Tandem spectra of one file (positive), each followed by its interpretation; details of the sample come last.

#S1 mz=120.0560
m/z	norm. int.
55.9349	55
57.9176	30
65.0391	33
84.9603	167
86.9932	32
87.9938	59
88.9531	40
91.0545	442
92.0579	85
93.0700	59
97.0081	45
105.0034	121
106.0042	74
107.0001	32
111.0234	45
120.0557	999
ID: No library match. No formula scored well. Small ions: 91.0545 C7H7+, 65.0391 C5H5+. Observed at 10.2 min.

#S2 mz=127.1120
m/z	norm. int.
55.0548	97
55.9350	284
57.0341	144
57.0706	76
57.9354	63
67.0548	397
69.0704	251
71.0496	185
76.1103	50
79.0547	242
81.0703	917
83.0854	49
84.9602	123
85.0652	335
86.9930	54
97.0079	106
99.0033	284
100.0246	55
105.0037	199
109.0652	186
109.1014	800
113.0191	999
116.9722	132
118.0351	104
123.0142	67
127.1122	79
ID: C8H15O+; most likely C8H14O as [M+H]+. No structure assigned. (p = 0.84). Observed at 10.2 min.
Possible structures for C8H14O [M+H]+ (probability): Oct-1-en-3-one, C=CC(=O)CCCCC 25%; 5-methylhept-4-enal, CCC(C)=CCCC=O 4%; not listed 71%
Peak formulas, by exact mass: 55.0548 C4H7+; 57.0341 C3H5O+; 57.0706 C4H9+; 67.0548 C5H7+; 69.0704 C5H9+; 71.0496 C4H7O+; 79.0547 C6H7+; 81.0703 C6H9+; 83.0854 C6H11+; 85.0652 C5H9O+; 109.1014 C8H13+; 127.1122 precursor

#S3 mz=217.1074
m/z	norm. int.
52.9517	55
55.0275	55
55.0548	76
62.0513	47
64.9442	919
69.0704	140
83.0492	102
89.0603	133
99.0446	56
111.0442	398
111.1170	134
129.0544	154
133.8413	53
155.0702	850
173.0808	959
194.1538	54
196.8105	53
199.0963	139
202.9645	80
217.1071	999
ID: Tentatively Lactone G (AA-DEG), O=C1CCCCC(=O)OCCOCCO1 or a related isomer (C10H16O5, [M+H]+). (p = 0.63). Observed at 10.5 min.
Possible structures (probability): Lactone G (AA-DEG), O=C1CCCCC(=O)OCCOCCO1 as [M+H]+ 32%; bis(2-hydroxyethyl) hexanedioate, O=C(CCCCC(=O)OCCO)OCCO as [M+H-H2O]+ 7%; 6-[2-(2-hydroxyethoxy)ethoxy]-6-oxohexanoic acid, O=C(O)CCCCC(=O)OCCOCCO as [M+H-H2O]+ 6%; not listed 55%
Peak formulas, by exact mass: 55.0548 C4H7+; 69.0704 C5H9+; 83.0492 C5H7O+; 89.0603 C4H9O2+; 99.0446 C5H7O2+; 111.0442 C6H7O2+; 111.1170 C8H15+; 129.0544 C6H9O3+; 155.0702 C8H11O3+; 173.0808 C8H13O4+; 199.0963 C10H15O4+; 217.1071 precursor

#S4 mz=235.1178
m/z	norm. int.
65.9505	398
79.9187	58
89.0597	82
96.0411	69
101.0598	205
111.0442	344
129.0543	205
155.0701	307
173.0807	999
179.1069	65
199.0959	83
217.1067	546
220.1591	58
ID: Tentatively 6-[2-(2-hydroxyethoxy)ethoxy]-6-oxohexanoic acid, O=C(O)CCCCC(=O)OCCOCCO (C10H18O6, [M+H]+). (p = 0.51). Observed at 10.5 min.
Possible structures for C10H18O6 [M+H]+ (probability): 6-[2-(2-hydroxyethoxy)ethoxy]-6-oxohexanoic acid, O=C(O)CCCCC(=O)OCCOCCO 51%; bis(2-hydroxyethyl) hexanedioate, O=C(CCCCC(=O)OCCO)OCCO 18%; not listed 31%
Peak formulas, by exact mass: 89.0597 C4H9O2+; 101.0598 C5H9O2+; 111.0442 C6H7O2+; 129.0543 C6H9O3+; 155.0701 C8H11O3+; 173.0807 C8H13O4+; 199.0959 C10H15O4+; 217.1067 C10H17O5+

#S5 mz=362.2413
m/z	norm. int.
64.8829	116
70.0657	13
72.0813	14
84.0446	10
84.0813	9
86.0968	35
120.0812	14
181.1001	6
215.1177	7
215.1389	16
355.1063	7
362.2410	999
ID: Ion formula C18H33N3NaO3+; adduct and structure open. Another ion of the same compound would help confirm this. Observed at 10.8 min.

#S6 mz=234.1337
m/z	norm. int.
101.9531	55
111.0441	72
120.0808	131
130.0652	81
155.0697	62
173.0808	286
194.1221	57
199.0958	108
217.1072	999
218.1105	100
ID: Likely Lactone G (AA-DEG), O=C1CCCCC(=O)OCCOCCO1 (C10H16O5, [M+NH4]+). (p = 0.89). Observed at 11.4 min.
Possible structures for C10H16O5 [M+NH4]+ (probability): Lactone G (AA-DEG), O=C1CCCCC(=O)OCCOCCO1 89%; not listed 11%
Peak formulas, by exact mass: 111.0441 C6H7O2+; 155.0697 C8H11O3+; 173.0808 C8H13O4+; 217.1072 C10H17O5+

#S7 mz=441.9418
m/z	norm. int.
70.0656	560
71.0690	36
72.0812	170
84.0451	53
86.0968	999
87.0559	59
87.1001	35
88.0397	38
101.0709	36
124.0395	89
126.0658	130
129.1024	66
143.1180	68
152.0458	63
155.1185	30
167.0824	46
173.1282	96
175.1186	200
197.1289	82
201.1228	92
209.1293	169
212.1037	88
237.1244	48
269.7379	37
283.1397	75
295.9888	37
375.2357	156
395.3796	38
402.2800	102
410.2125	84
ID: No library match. No formula scored well. Small ions: 152.0458 C6H6N3O2+, 143.1180 C7H15N2O+, 129.1024 C6H13N2O+, 126.0658 C5H8N3O+, 124.0395 C6H6NO2+, 87.0559 C3H7N2O+, 86.0968 C5H12N+, 84.0451 C4H6NO+, 72.0812 C4H10N+, 70.0656 C4H8N+. Observed at 11.6 min.

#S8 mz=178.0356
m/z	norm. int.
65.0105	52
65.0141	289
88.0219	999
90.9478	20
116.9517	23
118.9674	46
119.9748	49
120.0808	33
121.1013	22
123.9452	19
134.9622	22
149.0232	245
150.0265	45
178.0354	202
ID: Tentative composition C6H12NOS2+. (p = 0.51). Observed at 11.6 min.
Peak formulas, by exact mass: 88.0219 C3H6NS+; 178.0354 precursor

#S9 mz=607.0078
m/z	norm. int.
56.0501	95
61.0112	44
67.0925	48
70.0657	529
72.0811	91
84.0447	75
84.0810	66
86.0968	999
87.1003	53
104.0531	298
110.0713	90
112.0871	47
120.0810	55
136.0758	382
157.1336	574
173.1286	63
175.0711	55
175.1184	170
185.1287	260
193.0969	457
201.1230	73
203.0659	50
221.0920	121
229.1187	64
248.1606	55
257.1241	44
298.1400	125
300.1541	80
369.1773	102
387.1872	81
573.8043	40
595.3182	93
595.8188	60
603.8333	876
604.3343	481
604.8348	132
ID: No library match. No formula scored well. Small ions: 173.1286 C8H17N2O2+, 157.1336 C8H17N2O+, 136.0758 C8H10NO+, 120.0810 C8H10N+, 110.0713 C5H8N3+, 86.0968 C5H12N+, 84.0810 C5H10N+, 84.0447 C4H6NO+, 72.0811 C4H10N+, 70.0657 C4H8N+, 56.0501 C3H6N+. Observed at 12.2 min.

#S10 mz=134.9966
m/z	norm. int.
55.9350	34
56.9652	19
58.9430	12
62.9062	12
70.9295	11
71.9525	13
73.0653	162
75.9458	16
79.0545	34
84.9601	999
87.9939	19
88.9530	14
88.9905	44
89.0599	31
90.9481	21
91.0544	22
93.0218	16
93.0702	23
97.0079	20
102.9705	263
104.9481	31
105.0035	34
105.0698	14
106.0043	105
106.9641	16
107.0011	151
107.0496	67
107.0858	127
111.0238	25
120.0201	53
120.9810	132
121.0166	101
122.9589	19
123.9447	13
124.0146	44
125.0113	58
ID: Likely metal adduct ion. (p = 0.83). Observed at 12.2 min.

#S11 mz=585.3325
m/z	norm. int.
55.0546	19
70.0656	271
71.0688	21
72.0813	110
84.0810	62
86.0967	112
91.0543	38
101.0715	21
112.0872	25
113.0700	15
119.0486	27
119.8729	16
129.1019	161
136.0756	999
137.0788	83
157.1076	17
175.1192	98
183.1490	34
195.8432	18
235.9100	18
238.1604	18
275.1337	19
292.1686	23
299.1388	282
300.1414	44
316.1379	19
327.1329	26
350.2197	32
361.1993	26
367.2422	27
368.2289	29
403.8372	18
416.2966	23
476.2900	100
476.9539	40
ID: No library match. No formula scored well. Small ions: 136.0756 C8H10NO+, 86.0967 C5H12N+, 84.0810 C5H10N+, 72.0813 C4H10N+, 70.0656 C4H8N+. Observed at 12.3 min.

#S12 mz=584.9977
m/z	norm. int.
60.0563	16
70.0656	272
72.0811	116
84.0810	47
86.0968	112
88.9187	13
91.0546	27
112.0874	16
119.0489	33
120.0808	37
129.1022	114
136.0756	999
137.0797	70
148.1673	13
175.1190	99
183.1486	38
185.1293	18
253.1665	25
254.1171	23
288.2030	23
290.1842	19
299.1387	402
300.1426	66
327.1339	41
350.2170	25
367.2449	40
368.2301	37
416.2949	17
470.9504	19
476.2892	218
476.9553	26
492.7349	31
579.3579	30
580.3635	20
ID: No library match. No formula scored well. Small ions: 136.0756 C8H10NO+, 129.1022 C6H13N2O+, 86.0968 C5H12N+, 72.0811 C4H10N+, 70.0656 C4H8N+. Observed at 12.3 min.

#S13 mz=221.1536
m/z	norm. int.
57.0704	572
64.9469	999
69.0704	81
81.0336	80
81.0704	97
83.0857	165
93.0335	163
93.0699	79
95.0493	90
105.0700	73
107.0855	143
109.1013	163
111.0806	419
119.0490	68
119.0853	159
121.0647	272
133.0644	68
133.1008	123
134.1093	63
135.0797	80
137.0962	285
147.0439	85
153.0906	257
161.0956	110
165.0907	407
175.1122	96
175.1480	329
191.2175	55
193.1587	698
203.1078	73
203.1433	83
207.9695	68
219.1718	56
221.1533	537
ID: C14H21O2+; most likely C14H20O2 as [M+H]+. No structure assigned. (p = 0.75). Observed at 12.3 min.
Possible structures for C14H20O2 [M+H]+ (probability): 2,6-Di-tert-butyl-1,4-benzoquinone, CC(C)(C)C1=CC(=O)C=C(C(C)(C)C)C1=O 30%; 3,5-Di-tert-butyl-o-benzoquinone, CC(C)(C)C1=CC(=O)C(=O)C(C(C)(C)C)=C1 9%; CC(C)(C)C1=CC(=O)C(C(C)(C)C)=CC1=O 4%; O=C1C2(CCCCC2)C(=O)C12CCCCC2 3%; not listed 54%
Peak formulas, by exact mass: 57.0704 C4H9+; 69.0704 C5H9+; 81.0336 C5H5O+; 81.0704 C6H9+; 83.0857 C6H11+; 93.0335 C6H5O+; 93.0699 C7H9+; 95.0493 C6H7O+; 105.0700 C8H9+; 107.0855 C8H11+; 109.1013 C8H13+; 111.0806 C7H11O+; 119.0490 C8H7O+; 119.0853 C9H11+; 121.0647 C8H9O+; 133.0644 C9H9O+; 133.1008 C10H13+; 137.0962 C9H13O+; 153.0906 C9H13O2+; 161.0956 C11H13O+; 165.0907 C10H13O2+; 175.1122 C12H15O+; 175.1480 C13H19+; 193.1587 C13H21O+; 203.1433 C14H19O+; 221.1533 precursor

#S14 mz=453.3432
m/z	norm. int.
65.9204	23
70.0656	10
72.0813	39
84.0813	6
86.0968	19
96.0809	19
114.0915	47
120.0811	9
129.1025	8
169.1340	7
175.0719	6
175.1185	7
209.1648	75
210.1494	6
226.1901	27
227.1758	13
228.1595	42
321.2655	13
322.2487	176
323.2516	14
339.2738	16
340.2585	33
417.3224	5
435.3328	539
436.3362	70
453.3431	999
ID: Tentatively O=C1CCCCCNC(=O)CCCCCNC(=O)CCCCCNC(=O)CCCCCN1 (C24H44N4O4, [M+H]+). (p = 0.65). Observed at 12.4 min.
Possible structures for C24H44N4O4 [M+H]+ (probability): O=C1CCCCCNC(=O)CCCCCNC(=O)CCCCCNC(=O)CCCCCN1 65%; not listed 35%
Peak formulas, by exact mass: 72.0813 C4H10N+; 114.0915 C6H12NO+; 209.1648 C12H21N2O+; 228.1595 C12H22NO3+; 322.2487 C18H32N3O2+; 435.3328 C24H43N4O3+; 453.3431 precursor

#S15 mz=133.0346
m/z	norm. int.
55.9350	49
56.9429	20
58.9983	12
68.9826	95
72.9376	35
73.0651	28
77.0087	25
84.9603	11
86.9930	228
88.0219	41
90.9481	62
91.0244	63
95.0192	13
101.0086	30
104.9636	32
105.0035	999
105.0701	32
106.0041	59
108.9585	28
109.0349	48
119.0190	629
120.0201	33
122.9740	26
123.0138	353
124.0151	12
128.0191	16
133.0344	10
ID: Likely magnesium adduct ion: MgC3H9O4+. (p = 0.97). Observed at 13.1 min.

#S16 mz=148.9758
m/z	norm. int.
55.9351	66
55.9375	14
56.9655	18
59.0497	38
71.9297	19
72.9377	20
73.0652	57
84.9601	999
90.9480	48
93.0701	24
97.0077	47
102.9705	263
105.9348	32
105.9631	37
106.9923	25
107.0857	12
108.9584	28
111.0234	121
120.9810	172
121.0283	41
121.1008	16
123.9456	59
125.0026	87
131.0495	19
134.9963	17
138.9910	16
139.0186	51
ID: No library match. No formula scored well. Neutral losses: CO to 120.9810, CH2O2 to 102.9705, CH2O2 + H2O to 84.9601. Observed at 13.2 min.

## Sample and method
Sample origin: Pavona decussata
MS platform: ThermoTM Q-ExactiveTM mass spectrometer
Preparation in this study: Coral metabolite extracts analysed by UPLC coupled to quadrupole-Orbitrap mass spectrometry (Q Exactive).
Sample metadata: material: coral
Data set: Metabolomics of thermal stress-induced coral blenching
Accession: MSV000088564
